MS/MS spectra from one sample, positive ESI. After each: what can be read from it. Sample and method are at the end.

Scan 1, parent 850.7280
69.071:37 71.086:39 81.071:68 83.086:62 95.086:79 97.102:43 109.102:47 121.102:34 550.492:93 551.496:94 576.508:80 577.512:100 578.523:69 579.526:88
Fragments with one fitting formula: 121.102 C9H13+, 109.102 C8H13+, 97.102 C7H13+, 95.086 C7H11+, 83.086 C6H11+, 81.071 C6H9+, 71.086 C5H11+, 69.071 C5H9+. The spectrum may be mixed. RT 1235 s. CE 27.5.

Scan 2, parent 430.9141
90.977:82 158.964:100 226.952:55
Probably not a sample metabolite as such: salt cluster ion, C6H6O12Na7+. RT 1243 s. CE 27.5.

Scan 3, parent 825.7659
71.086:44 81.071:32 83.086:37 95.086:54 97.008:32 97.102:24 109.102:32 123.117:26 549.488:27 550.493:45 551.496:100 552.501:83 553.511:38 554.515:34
Fragments with one fitting formula: 123.117 C9H15+, 109.102 C8H13+, 97.102 C7H13+, 95.086 C7H11+, 83.086 C6H11+, 81.071 C6H9+, 71.086 C5H11+. RT 1241 s. CE 27.5.

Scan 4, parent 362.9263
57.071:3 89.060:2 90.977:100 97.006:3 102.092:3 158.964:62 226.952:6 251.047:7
Probably not a sample metabolite as such: salt cluster ion, C5H5O10Na6+. RT 1236 s. CE 27.5.

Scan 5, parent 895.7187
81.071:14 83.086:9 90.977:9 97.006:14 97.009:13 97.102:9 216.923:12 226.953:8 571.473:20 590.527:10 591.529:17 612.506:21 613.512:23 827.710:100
Ion formula probably C55H100KO6+. This ion alone may not settle the call. RT 1244 s. CE 27.5.

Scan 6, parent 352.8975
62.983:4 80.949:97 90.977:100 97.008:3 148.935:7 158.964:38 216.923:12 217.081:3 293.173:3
Likely inorganic or metal-containing ion. RT 1237 s. CE 27.5.

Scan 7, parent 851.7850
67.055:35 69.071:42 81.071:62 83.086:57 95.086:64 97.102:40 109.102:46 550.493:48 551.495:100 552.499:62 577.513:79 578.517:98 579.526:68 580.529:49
The ion is C52H103N2O6+. This ion alone may not settle the call. RT 1235 s. CE 27.5.
Assigned peaks: m/z 67.055 C5H7+; m/z 69.071 C5H9+; m/z 81.071 C6H9+; m/z 83.086 C6H11+; m/z 95.086 C7H11+; m/z 97.102 C7H13+; m/z 109.102 C8H13+; m/z 552.499 C34H66NO4+; m/z 578.517 C36H68NO4+

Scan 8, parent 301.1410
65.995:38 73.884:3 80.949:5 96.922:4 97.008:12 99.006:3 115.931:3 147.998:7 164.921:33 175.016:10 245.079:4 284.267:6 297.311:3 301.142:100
Ion formula probably C16H22NaO4+. This scan alone may not settle the call. RT 1234 s. CE 27.5.

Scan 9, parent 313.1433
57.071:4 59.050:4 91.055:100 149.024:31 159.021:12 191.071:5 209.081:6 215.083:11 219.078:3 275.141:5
Likely Benzyl butyl phthalate, CCCCOC(=O)c1ccccc1C(=O)OCc1ccccc1 or a close isomer (C19H20O4, [M+H]+). Likely class: Benzene and substituted derivatives. RT 1235 s. CE 27.5.
Structure candidates for C19H20O4 [M+H]+, most likely first: Benzyl butyl phthalate, CCCCOC(=O)c1ccccc1C(=O)OCc1ccccc1 0.83; not listed 0.17
Assigned peaks: m/z 57.071 C4H9+; m/z 91.055 C7H7+; m/z 149.024 C8H5O3+; m/z 191.071 C11H11O3+; m/z 209.081 C11H13O4+

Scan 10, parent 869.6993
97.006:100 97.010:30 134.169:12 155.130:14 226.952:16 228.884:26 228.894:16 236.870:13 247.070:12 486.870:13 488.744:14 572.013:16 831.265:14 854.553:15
Ion formula probably C53H98KO6+. This ion alone may not settle the call. RT 1236 s. CE 27.5.

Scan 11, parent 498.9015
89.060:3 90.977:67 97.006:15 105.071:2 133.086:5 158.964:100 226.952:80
Probably not a sample metabolite as such: salt cluster ion, C7H3O10F6Na6+. RT 1233 s. CE 27.5.

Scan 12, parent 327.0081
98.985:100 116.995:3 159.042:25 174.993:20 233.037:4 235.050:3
Ion formula probably C9H19Cl3O4P+. RT 1240 s. CE 27.5.

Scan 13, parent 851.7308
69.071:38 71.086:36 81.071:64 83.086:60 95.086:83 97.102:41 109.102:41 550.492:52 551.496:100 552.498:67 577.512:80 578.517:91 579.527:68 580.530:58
Fragments with one fitting formula: 109.102 C8H13+, 97.102 C7H13+, 95.086 C7H11+, 83.086 C6H11+, 81.071 C6H9+, 71.086 C5H11+. The spectrum may be mixed. RT 1236 s. CE 27.5.

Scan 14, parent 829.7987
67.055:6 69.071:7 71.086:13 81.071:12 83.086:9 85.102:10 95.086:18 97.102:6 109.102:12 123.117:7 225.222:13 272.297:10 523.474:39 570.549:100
Fragments with one fitting formula: 123.117 C9H15+, 109.102 C8H13+, 97.102 C7H13+, 95.086 C7H11+, 85.102 C6H13+, 83.086 C6H11+, 81.071 C6H9+, 71.086 C5H11+, 69.071 C5H9+. RT 1240 s. CE 27.5.

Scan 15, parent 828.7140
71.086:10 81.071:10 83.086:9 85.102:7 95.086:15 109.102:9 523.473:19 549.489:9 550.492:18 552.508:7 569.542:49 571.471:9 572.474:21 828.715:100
The ion is C51H96NaO6+. Likely class: Glycerolipids. The selected precursor is its M+1 isotope peak. RT 1238 s. CE 27.5.

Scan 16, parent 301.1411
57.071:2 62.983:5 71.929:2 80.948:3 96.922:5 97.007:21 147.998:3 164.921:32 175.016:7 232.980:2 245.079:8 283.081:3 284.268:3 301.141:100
Ion formula probably C16H22NaO4+. This scan alone may not settle the call. RT 1243 s. CE 27.5.

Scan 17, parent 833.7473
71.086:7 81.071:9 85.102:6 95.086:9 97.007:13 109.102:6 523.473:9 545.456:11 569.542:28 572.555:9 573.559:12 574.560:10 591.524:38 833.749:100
Fragments with one fitting formula: 109.102 C8H13+, 95.086 C7H11+, 85.102 C6H13+, 81.071 C6H9+, 71.086 C5H11+. RT 1236 s. CE 27.5.

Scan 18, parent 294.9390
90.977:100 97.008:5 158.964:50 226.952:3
Likely inorganic or metal-containing ion. RT 1238 s. CE 27.5.

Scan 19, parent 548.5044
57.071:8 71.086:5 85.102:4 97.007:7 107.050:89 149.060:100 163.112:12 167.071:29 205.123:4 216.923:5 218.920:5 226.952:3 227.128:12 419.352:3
Likely Irganox 1076, CCCCCCCCCCCCCCCCCCOC(=O)CCc1cc(C(C)(C)C)c(O)c(C(C)(C)C)c1 or a close isomer (C35H62O3, [M+NH4]+). RT 1245 s. CE 27.5.
Structure candidates for C35H62O3 [M+NH4]+, most likely first: Irganox 1076, CCCCCCCCCCCCCCCCCCOC(=O)CCc1cc(C(C)(C)C)c(O)c(C(C)(C)C)c1 0.83; not listed 0.17
Assigned peaks: m/z 57.071 C4H9+; m/z 71.086 C5H11+; m/z 85.102 C6H13+; m/z 107.050 C7H7O+; m/z 149.060 C9H9O2+; m/z 163.112 C11H15O+; m/z 167.071 C9H11O3+; m/z 205.123 C13H17O2+

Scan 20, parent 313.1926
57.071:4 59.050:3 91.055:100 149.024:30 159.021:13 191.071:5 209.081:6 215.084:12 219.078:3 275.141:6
Formula candidates: C17H30O3P+ (score 0.20, explains 60%). Fragments with one fitting formula: 91.055 C7H7+. The spectrum may be mixed. RT 1242 s. CE 27.5.

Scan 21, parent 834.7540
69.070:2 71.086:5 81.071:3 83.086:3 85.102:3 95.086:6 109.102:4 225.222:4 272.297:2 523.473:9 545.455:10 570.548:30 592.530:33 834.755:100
Ion formula probably C52H100NO6+. RT 1243 s. CE 27.5.
Assigned peaks: m/z 69.070 C5H9+; m/z 71.086 C5H11+; m/z 81.071 C6H9+; m/z 83.086 C6H11+; m/z 85.102 C6H13+; m/z 95.086 C7H11+; m/z 109.102 C8H13+; m/z 225.222 C15H29O+; m/z 272.297 C17H38NO+; m/z 523.473 C33H63O4+; m/z 570.548 C35H72NO4+; m/z 834.755 C52H100NO6+ precursor

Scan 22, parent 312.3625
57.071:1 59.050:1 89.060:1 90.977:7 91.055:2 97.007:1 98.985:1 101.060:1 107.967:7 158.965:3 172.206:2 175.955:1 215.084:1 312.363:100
Fragments with one fitting formula: 172.206 C11H26N+, 101.060 C5H9O2+, 91.055 C7H7+, 89.060 C4H9O2+. RT 1242 s. CE 27.5.

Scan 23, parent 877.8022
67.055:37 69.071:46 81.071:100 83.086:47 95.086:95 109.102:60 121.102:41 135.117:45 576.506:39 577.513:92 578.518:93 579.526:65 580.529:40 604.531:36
Fragments with one fitting formula: 135.117 C10H15+, 121.102 C9H13+, 109.102 C8H13+, 95.086 C7H11+, 83.086 C6H11+, 81.071 C6H9+, 67.055 C5H7+. RT 1241 s. CE 27.5.

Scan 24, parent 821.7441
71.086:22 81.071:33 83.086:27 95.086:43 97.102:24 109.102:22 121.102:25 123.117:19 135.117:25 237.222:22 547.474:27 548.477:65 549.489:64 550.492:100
The ion is C51H98NO6+. The selected precursor is its M+1 isotope peak. RT 1242 s. CE 27.5.

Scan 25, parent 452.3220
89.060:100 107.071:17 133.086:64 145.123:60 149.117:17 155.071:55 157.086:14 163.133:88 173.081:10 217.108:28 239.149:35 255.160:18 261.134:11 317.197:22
Likely Bis[2-(2-butoxyethoxy)ethyl] hexandioate, CCCCOCCOCCOC(=O)CCCCC(=O)OCCOCCOCCCC (C22H42O8, [M+NH4]+). RT 1239 s. CE 27.5.
Structure candidates for C22H42O8 [M+NH4]+, most likely first: Bis[2-(2-butoxyethoxy)ethyl] hexandioate, CCCCOCCOCCOC(=O)CCCCC(=O)OCCOCCOCCCC 0.72; not listed 0.28
Assigned peaks: m/z 89.060 C4H9O2+; m/z 107.071 C4H11O3+; m/z 133.086 C6H13O3+; m/z 145.123 C8H17O2+; m/z 149.117 C7H17O3+; m/z 155.071 C8H11O3+; m/z 157.086 C8H13O3+; m/z 163.133 C8H19O3+; m/z 173.081 C8H13O4+; m/z 217.108 C10H17O5+; m/z 239.149 C10H23O6+

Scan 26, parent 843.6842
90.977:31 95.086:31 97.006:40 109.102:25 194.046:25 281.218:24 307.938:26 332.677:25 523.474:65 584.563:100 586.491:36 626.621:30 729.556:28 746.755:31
Ion formula probably C51H96KO6+. This ion alone may not settle the call. RT 1241 s. CE 27.5.

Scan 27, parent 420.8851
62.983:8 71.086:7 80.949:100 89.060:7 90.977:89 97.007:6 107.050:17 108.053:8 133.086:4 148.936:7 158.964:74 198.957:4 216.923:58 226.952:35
Likely inorganic or metal-containing ion. RT 1239 s. CE 27.5.

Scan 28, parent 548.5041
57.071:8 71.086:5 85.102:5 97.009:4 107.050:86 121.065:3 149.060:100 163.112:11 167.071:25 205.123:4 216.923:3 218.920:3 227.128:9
Likely Irganox 1076, CCCCCCCCCCCCCCCCCCOC(=O)CCc1cc(C(C)(C)C)c(O)c(C(C)(C)C)c1 or a close isomer (C35H62O3, [M+NH4]+). Likely class: Fatty Acyls. RT 1235 s. CE 27.5.
Structure candidates for C35H62O3 [M+NH4]+, most likely first: Irganox 1076, CCCCCCCCCCCCCCCCCCOC(=O)CCc1cc(C(C)(C)C)c(O)c(C(C)(C)C)c1 0.83; not listed 0.17
Assigned peaks: m/z 57.071 C4H9+; m/z 71.086 C5H11+; m/z 85.102 C6H13+; m/z 107.050 C7H7O+; m/z 149.060 C9H9O2+; m/z 163.112 C11H15O+; m/z 167.071 C9H11O3+

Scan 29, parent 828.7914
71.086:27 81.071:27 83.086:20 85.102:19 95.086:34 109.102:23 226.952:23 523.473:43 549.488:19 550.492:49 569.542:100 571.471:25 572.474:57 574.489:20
Fragments with one fitting formula: 109.102 C8H13+, 95.086 C7H11+, 85.102 C6H13+, 83.086 C6H11+, 81.071 C6H9+, 71.086 C5H11+. The spectrum may be mixed. RT 1244 s. CE 27.5.

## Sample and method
Sample origin: Homo sapiens
Mass spectrometer: Thermo Q Exactive Orbitrap
Preparation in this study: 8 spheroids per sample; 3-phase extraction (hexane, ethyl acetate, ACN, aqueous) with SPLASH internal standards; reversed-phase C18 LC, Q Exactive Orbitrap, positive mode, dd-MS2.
Time: day 6
Material: Adipocyte spheroids
Strain: TERT-hWA
Method: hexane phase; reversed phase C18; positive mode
Treatment: adipogenic differentiation cocktail
Extract: hexane phase
Dataset: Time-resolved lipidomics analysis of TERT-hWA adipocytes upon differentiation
